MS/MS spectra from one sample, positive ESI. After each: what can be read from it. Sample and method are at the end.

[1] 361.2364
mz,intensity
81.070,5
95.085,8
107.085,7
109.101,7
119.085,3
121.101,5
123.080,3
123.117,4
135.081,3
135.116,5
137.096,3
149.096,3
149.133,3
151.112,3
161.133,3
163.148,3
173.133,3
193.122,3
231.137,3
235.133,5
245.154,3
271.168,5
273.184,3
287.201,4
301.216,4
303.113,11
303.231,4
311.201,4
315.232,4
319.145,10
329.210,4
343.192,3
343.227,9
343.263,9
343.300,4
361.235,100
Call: Ion formula C22H33O4+; adduct and structure open. (p = 0.99). Observed at 9.8 min.
Peak assignments: m/z 361.235 precursor | m/z 329.210 C21H29O3+ (CH4O lost) | m/z 303.231 C20H31O2+ (C2H2O2 lost) | m/z 273.184 C18H25O2+ (C4H8O2 lost) | m/z 271.168 C18H23O2+ (C4H10O2 lost) | m/z 231.137 C15H19O2+ | m/z 193.122 C12H17O2+ | m/z 163.148 C12H19+ | m/z 161.133 C12H17+ | m/z 151.112 C10H15O+ | m/z 149.133 C11H17+ | m/z 149.096 C10H13O+ | m/z 137.096 C9H13O+ | m/z 135.116 C10H15+ | m/z 135.081 C9H11O+ | m/z 123.117 C9H15+ | m/z 123.080 C8H11O+ | m/z 121.101 C9H13+ | m/z 119.085 C9H11+ | m/z 109.101 C8H13+ | m/z 107.085 C8H11+ | m/z 95.085 C7H11+ | m/z 81.070 C6H9+

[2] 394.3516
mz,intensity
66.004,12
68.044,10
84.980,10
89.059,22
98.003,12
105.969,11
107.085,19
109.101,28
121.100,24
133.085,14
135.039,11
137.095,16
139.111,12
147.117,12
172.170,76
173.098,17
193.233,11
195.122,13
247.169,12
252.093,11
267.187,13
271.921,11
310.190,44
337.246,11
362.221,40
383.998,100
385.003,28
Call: Tentative composition C21H48NO5+. A better scan would help confirm this. Observed at 9.8 min.

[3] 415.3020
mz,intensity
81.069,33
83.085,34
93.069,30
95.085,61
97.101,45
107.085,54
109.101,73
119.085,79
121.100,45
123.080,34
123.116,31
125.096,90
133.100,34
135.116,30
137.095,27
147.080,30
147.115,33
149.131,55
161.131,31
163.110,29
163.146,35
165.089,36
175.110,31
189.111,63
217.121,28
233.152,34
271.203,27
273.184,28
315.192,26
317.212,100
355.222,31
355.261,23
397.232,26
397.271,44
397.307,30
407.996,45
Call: Ion formula C21H44NaO6+; adduct and structure open. Another ion of the same compound would help confirm this. (p = 0.93). Observed at 9.8 min.
Peak assignments: m/z 189.111 C9H17O4+ | m/z 161.131 C12H17+ | m/z 147.115 C11H15+ | m/z 147.080 C10H11O+ | m/z 137.095 C9H13O+ | m/z 135.116 C10H15+ | m/z 125.096 C8H13O+ | m/z 123.116 C9H15+ | m/z 123.080 C8H11O+ | m/z 121.100 C9H13+ | m/z 119.085 C9H11+ | m/z 109.101 C8H13+ | m/z 107.085 C8H11+ | m/z 97.101 C7H13+ | m/z 95.085 C7H11+ | m/z 93.069 C7H9+ | m/z 83.085 C6H11+ | m/z 81.069 C6H9+

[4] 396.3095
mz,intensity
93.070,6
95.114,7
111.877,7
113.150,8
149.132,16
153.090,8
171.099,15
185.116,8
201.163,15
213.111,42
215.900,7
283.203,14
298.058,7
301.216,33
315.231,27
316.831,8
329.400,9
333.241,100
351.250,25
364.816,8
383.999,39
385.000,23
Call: Tentative composition C23H42NO4+. (p = 0.81). Observed at 10.0 min.
Peak assignments: m/z 333.241 C21H33O3+ (C2H9NO lost) | m/z 315.231 C21H31O2+ (C2H11NO2 lost) | m/z 301.216 C20H29O2+ (C3H13NO2 lost) | m/z 213.111 C11H17O4+ | m/z 201.163 C15H21+ | m/z 185.116 C10H17O3+ | m/z 153.090 C9H13O2+ | m/z 149.132 C11H17+ | m/z 93.070 C7H9+

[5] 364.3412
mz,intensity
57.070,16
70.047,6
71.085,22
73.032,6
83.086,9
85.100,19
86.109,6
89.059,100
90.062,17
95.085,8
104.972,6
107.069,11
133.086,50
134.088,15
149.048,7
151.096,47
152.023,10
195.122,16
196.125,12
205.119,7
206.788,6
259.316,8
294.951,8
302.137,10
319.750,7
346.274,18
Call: Tentatively 2-[2-(2-tetradecoxyethoxy)ethoxy]ethanol, CCCCCCCCCCCCCCOCCOCCOCCO or a related isomer (C20H42O4, [M+NH4]+). (p = 0.66). Observed at 10.2 min.
Peak assignments: m/z 151.096 C6H15O4+ | m/z 107.069 C4H11O3+ | m/z 95.085 C7H11+ | m/z 85.100 C6H13+ | m/z 83.086 C6H11+ | m/z 71.085 C5H11+ | m/z 57.070 C4H9+
Possible structures for C20H42O4 [M+NH4]+ (probability): 66% 2-[2-(2-tetradecoxyethoxy)ethoxy]ethanol, CCCCCCCCCCCCCCOCCOCCOCCO | 34% none of these

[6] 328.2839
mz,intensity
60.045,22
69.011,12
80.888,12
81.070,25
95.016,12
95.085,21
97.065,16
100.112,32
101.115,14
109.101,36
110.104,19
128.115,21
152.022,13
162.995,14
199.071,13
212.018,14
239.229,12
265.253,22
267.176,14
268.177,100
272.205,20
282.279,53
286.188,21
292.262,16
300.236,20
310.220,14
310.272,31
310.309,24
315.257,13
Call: Likely formula C19H37NO3 ([M+H]+, ion C19H38NO3+). Observed at 10.2 min.

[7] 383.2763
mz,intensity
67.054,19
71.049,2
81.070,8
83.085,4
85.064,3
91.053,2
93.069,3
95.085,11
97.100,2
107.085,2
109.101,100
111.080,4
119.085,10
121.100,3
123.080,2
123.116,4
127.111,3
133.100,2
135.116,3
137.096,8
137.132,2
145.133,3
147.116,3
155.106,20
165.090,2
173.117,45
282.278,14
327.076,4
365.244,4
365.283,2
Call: Tentative formulas, best first: C20H40NaO5+ 0.10. Fragments with one fitting formula: 173.117 C9H17O3+, 155.106 C9H15O2+, 137.096 C9H13O+, 119.085 C9H11+, 109.101 C8H13+, 95.085 C7H11+, 81.070 C6H9+, 67.054 C5H7+. Observed at 10.3 min.

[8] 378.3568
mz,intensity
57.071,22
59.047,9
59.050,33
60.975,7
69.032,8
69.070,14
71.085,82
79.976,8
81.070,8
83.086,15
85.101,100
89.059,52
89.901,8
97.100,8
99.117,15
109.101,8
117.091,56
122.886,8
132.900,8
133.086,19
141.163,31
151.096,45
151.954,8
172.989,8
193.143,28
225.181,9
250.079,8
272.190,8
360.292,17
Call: Tentatively 2-[2-(2-pentadecoxyethoxy)ethoxy]ethanol, CCCCCCCCCCCCCCCOCCOCCOCCO or a related isomer (C21H44O4, [M+NH4]+). (p = 0.50). Observed at 10.5 min.
Peak assignments: m/z 193.143 C9H21O4+ | m/z 151.096 C6H15O4+ | m/z 141.163 C10H21+ | m/z 117.091 C6H13O2+ | m/z 109.101 C8H13+ | m/z 99.117 C7H15+ | m/z 97.100 C7H13+ | m/z 85.101 C6H13+ | m/z 83.086 C6H11+ | m/z 81.070 C6H9+ | m/z 71.085 C5H11+ | m/z 69.070 C5H9+ | m/z 69.032 C4H5O+ | m/z 59.050 C3H7O+ | m/z 57.071 C4H9+
Possible structures for C21H44O4 [M+NH4]+ (probability): 28% 2-[2-(2-pentadecoxyethoxy)ethoxy]ethanol, CCCCCCCCCCCCCCCOCCOCCOCCO | 72% none of these

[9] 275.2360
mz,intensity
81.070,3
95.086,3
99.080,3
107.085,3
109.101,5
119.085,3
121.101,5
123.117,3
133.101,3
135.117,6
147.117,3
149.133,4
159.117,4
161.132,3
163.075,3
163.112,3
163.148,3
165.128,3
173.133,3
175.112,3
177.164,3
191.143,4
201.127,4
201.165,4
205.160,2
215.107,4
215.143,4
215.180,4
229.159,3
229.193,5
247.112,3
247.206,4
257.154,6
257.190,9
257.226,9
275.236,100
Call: Ion formula C19H31O+; adduct and structure open. (p = 1.00). Observed at 10.5 min.
Peak assignments: m/z 275.236 precursor | m/z 257.226 C19H29+ (H2O lost) | m/z 229.193 C17H25+ (C2H6O lost) | m/z 191.143 C13H19O+ (C6H12 lost) | m/z 177.164 C13H21+ (C6H10O lost) | m/z 175.112 C12H15O+ | m/z 173.133 C13H17+ | m/z 165.128 C11H17O+ | m/z 163.148 C12H19+ | m/z 163.112 C11H15O+ | m/z 161.132 C12H17+ | m/z 159.117 C12H15+ | m/z 149.133 C11H17+ | m/z 147.117 C11H15+ | m/z 135.117 C10H15+ | m/z 133.101 C10H13+ | m/z 123.117 C9H15+ | m/z 121.101 C9H13+ | m/z 119.085 C9H11+ | m/z 109.101 C8H13+ | m/z 107.085 C8H11+ | m/z 99.080 C6H11O+ | m/z 95.086 C7H11+ | m/z 81.070 C6H9+

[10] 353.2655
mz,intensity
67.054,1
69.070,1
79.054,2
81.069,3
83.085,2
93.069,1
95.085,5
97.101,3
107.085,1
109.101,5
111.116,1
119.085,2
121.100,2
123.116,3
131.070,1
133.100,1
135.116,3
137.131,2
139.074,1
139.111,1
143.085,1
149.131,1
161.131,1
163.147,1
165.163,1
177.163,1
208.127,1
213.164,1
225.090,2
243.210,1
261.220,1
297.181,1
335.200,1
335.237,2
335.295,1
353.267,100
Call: Fragments with one fitting formula: 131.070 C6H11O3+, 123.116 C9H15+, 121.100 C9H13+, 119.085 C9H11+, 111.116 C8H15+, 109.101 C8H13+, 107.085 C8H11+, 97.101 C7H13+, 95.085 C7H11+, 93.069 C7H9+, 83.085 C6H11+, 81.069 C6H9+, 79.054 C6H7+, 69.070 C5H9+, 67.054 C5H7+. Observed at 10.5 min.

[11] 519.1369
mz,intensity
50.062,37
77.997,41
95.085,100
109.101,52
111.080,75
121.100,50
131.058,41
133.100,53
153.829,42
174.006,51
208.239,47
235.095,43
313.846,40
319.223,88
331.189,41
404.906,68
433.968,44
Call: Likely siloxane background ion. A better scan would help confirm this. (p = 0.93). Observed at 10.7 min.

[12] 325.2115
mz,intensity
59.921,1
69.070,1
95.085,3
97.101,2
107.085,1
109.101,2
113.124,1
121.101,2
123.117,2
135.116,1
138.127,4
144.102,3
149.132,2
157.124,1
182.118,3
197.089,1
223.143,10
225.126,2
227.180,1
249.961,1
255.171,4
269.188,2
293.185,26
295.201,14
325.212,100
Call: Likely formula C17H28N2O4 ([M+H]+, ion C17H29N2O4+). (p = 0.83). Observed at 11.0 min.
Peak assignments: m/z 325.212 precursor | m/z 295.201 C16H27N2O3+ (CH2O lost) | m/z 293.185 C16H25N2O3+ (CH4O lost) | m/z 225.126 C16H17O+ | m/z 223.143 C12H19N2O2+ | m/z 182.118 C10H16NO2+ | m/z 149.132 C11H17+ | m/z 144.102 C7H14NO2+ | m/z 138.127 C9H16N+ | m/z 135.116 C10H15+ | m/z 123.117 C9H15+ | m/z 121.101 C9H13+ | m/z 109.101 C8H13+ | m/z 107.085 C8H11+ | m/z 97.101 C7H13+ | m/z 95.085 C7H11+ | m/z 69.070 C5H9+

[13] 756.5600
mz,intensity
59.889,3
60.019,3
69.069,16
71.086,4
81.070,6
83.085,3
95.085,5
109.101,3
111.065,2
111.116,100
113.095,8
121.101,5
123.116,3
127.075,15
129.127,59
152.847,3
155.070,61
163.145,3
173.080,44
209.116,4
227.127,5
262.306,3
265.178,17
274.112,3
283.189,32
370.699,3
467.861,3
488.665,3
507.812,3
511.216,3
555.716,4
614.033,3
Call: Tentative composition C42H78NO10+. (p = 0.51). Observed at 11.1 min.
Peak assignments: m/z 283.189 C16H27O4+ | m/z 227.127 C12H19O4+ | m/z 209.116 C12H17O3+ | m/z 173.080 C8H13O4+ | m/z 155.070 C8H11O3+ | m/z 129.127 C8H17O+ | m/z 127.075 C7H11O2+ | m/z 121.101 C9H13+ | m/z 113.095 C7H13O+ | m/z 111.116 C8H15+ | m/z 95.085 C7H11+ | m/z 81.070 C6H9+ | m/z 71.086 C5H11+ | m/z 69.069 C5H9+

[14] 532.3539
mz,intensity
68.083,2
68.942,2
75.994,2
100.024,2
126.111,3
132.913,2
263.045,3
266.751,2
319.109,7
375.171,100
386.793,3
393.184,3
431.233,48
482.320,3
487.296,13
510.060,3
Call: Tentative formulas, best first: C31H51NO4P+ 0.29. Mass differences fit C2H7N to 487.296. Observed at 11.9 min.

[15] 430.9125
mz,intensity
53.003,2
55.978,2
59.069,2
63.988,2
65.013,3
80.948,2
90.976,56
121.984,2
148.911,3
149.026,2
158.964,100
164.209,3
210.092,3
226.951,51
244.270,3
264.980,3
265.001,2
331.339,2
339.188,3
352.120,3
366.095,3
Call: Likely salt cluster ion: C6H6O12Na7+. (p = 0.84). Observed at 13.5 min.

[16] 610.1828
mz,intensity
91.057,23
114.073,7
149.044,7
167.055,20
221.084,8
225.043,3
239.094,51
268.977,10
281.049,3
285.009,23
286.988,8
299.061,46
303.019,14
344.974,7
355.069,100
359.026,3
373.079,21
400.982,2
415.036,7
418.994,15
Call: Likely siloxane background ion. (p = 0.95). Observed at 13.5 min.

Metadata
Source given for the study: environmental samples
Acquired on: LTQ Orbitrap Elite
This injection: material: sea spray aerosol on filter
Data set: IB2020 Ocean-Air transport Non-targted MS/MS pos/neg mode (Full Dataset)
